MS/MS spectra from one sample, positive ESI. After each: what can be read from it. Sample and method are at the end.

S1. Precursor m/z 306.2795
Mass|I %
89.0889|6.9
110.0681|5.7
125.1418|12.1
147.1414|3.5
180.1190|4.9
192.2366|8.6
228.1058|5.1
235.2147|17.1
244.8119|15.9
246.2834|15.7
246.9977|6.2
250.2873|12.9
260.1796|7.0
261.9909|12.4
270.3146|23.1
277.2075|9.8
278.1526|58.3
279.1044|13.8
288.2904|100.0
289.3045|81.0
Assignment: Tentative composition C18H37NNaO+. This ion alone may not settle the call. Some main peaks are unassigned, so the spectrum may be mixed. Elutes at 38.7 min.

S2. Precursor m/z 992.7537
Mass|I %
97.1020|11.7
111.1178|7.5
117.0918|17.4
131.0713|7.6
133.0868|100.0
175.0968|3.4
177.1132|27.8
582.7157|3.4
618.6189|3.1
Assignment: Tentatively CCCCCCCCCCCCCCCCCCOCCOCCOCCOCCOCCOCCOCCOCCOCCOCCOCCOCCOCCOCCOCCOCCO or a related isomer (C50H102O17, [M+NH4]+). Elutes at 43.3 min.
Peaks: 97.1020 C7H13+; 111.1178 C8H15+; 117.0918 C6H13O2+; 131.0713 C6H11O3+; 133.0868 C6H13O3+; 177.1132 C8H17O4+
Ranked candidates for C50H102O17 [M+NH4]+: 0.41 CCCCCCCCCCCCCCCCCCOCCOCCOCCOCCOCCOCCOCCOCCOCCOCCOCCOCCOCCOCCOCCOCCO; 0.05 CC(C)CCCCCCCCCCCCCCCOCCOCCOCCOCCOCCOCCOCCOCCOCCOCCOCCOCCOCCOCCOCCOCCO; 0.54 none of these

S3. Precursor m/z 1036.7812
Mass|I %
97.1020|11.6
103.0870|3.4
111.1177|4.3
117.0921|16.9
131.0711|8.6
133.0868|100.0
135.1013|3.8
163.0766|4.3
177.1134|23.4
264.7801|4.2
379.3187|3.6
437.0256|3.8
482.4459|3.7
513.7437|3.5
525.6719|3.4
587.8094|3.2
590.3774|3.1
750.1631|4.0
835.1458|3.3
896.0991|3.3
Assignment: C52H110NO18+; most likely C52H106O18 as [M+NH4]+. No structure assigned. Elutes at 42.9 min.
Peaks: 97.1020 C7H13+; 111.1177 C8H15+; 117.0921 C6H13O2+; 131.0711 C6H11O3+; 133.0868 C6H13O3+; 163.0766 C10H11O2+; 177.1134 C8H17O4+
Ranked candidates for C52H106O18 [M+NH4]+: 0.48 CCCCCCCCCCCCCCCCCCOCCOCCOCCOCCOCCOCCOCCOCCOCCOCCOCCOCCOCCOCCOCCOCCOCCO; 0.52 none of these

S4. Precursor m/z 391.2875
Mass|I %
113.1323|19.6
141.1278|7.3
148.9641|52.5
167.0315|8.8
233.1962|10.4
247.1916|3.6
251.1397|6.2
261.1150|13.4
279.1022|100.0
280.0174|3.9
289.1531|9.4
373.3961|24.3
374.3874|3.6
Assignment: C24H39O4+; most likely C24H38O4 as [M+H]+. No structure assigned. Some main peaks are unassigned, so the spectrum may be mixed. Elutes at 41.2 min.

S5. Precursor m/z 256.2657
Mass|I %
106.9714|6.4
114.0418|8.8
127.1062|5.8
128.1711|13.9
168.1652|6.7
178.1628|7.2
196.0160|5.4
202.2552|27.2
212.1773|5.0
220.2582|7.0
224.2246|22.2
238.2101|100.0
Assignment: Tentative composition C16H34NO+. Some main peaks are unassigned, so the spectrum may be mixed. Elutes at 40.7 min.

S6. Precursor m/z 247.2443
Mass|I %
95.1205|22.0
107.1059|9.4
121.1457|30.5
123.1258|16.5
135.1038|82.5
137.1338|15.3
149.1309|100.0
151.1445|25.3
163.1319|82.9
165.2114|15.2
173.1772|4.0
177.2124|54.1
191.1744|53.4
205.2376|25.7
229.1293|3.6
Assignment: Composition C18H31+; not identified further. This scan alone may not settle the call. Some main peaks are unassigned, so the spectrum may be mixed. Elutes at 36.3 min.

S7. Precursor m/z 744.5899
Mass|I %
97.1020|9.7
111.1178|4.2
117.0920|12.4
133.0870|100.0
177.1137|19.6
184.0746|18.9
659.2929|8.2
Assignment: Tentatively CCCCCCCCCCCCCCCCOCCOCCOCCOCCOCCOCCOCCOCCOCCOCCOCCO or a related isomer (C38H78O12, [M+NH4]+). Elutes at 36.0 min.
Peaks: 97.1020 C7H13+; 111.1178 C8H15+; 117.0920 C6H13O2+; 133.0870 C6H13O3+; 177.1137 C8H17O4+; 184.0746 C9H12O4+•

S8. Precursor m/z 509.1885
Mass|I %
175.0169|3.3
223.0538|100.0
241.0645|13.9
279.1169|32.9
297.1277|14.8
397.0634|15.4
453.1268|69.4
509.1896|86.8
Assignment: Likely metal adduct ion. Elutes at 44.0 min.

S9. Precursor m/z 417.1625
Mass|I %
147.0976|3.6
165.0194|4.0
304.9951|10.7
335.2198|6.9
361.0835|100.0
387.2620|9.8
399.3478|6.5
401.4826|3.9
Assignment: Composition C19H31O6P2+; not identified further. This scan alone may not settle the call. Some main peaks are unassigned, so the spectrum may be mixed. Elutes at 44.0 min.

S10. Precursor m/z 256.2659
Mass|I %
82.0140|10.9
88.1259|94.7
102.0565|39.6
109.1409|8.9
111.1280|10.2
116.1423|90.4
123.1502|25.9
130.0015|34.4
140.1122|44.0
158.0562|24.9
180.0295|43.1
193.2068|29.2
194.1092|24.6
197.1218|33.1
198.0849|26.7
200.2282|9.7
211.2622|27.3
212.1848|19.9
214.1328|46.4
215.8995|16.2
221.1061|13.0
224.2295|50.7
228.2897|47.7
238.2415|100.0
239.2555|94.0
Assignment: Tentative composition C16H34NO+. Elutes at 37.3 min.

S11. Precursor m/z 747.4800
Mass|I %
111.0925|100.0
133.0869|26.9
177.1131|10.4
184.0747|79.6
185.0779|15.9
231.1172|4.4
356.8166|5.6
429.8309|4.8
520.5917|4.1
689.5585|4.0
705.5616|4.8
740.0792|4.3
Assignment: Small ions: 133.0869 C6H13O3+, 111.0925 C6H11N2+. Often a marker: 133.0869 (polyethylene glycol unit); isomers are possible. Elutes at 38.0 min.

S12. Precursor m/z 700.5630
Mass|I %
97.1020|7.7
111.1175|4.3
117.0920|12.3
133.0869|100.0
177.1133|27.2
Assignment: Tentatively CCCCCCCCCCCCCCCCOCCOCCOCCOCCOCCOCCOCCOCCOCCOCCO or a related isomer (C36H74O11, [M+NH4]+). Elutes at 36.6 min.
Peaks: 97.1020 C7H13+; 111.1175 C8H15+; 117.0920 C6H13O2+; 133.0869 C6H13O3+; 177.1133 C8H17O4+
Ranked candidates for C36H74O11 [M+NH4]+: 0.31 CCCCCCCCCCCCCCCCOCCOCCOCCOCCOCCOCCOCCOCCOCCOCCO; 0.69 none of these

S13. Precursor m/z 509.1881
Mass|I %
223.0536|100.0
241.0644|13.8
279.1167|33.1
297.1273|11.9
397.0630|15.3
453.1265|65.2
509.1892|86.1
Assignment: Likely metal adduct ion. Elutes at 40.5 min.

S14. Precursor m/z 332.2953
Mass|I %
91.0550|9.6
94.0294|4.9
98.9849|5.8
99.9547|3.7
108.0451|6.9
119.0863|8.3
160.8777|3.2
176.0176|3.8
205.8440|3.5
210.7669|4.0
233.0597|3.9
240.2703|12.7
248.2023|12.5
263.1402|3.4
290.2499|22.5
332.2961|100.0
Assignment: Tentative composition C22H38NO+. Elutes at 41.0 min.
Peaks: 91.0550 C7H7+; 94.0294 C5H4NO+; 108.0451 C6H6NO+; 119.0863 C9H11+; 240.2703 C16H34N+; 248.2023 C16H26NO+; 290.2499 C19H32NO+; 332.2961 C22H38NO+ precursor

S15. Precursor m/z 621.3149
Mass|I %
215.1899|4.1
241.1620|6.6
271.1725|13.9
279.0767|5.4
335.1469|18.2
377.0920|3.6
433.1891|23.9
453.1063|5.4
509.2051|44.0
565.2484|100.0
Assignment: Composition C33H51O7P2+; not identified further. This scan alone may not settle the call. Elutes at 40.0 min.

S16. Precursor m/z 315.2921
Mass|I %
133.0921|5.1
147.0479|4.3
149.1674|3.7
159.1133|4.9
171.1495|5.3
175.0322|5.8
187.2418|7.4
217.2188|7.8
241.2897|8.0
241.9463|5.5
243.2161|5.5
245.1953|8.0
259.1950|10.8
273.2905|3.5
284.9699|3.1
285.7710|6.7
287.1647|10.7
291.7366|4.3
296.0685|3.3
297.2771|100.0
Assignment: Tentative composition C19H39O3+. Elutes at 38.6 min.

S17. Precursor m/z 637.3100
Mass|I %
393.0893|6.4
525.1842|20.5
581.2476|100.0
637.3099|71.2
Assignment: Neutral losses: C4H8 to 581.2476. Candidate ion formulas, none certain: C33H51O8P2+ (100% of fragment height). Elutes at 40.2 min.

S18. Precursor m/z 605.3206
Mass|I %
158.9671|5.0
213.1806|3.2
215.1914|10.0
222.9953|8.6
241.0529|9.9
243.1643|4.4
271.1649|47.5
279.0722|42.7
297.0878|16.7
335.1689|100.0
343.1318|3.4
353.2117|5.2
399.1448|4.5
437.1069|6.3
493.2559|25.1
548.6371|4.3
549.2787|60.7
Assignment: Composition C33H51O6P2+; not identified further. This scan alone may not settle the call. Elutes at 36.1 min.

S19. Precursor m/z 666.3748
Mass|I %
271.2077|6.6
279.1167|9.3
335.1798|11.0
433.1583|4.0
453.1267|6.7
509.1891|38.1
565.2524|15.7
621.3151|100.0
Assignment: Neutral losses: C2H7N to 621.3151. Candidate ion formulas, none certain: C35H58NO7P2+ (100% of fragment height). Elutes at 35.6 min.

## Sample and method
Organism or sample type: Mus musculus
Acquired on: LTQ Orbitrap Velos
Preparation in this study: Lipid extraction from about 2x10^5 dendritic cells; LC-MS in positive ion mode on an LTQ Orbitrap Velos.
Material: dendritic cells
Time: 8 h
Method: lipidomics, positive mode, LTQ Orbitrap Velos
Treatment: West Nile virus wild type (WNV-NY)
Project: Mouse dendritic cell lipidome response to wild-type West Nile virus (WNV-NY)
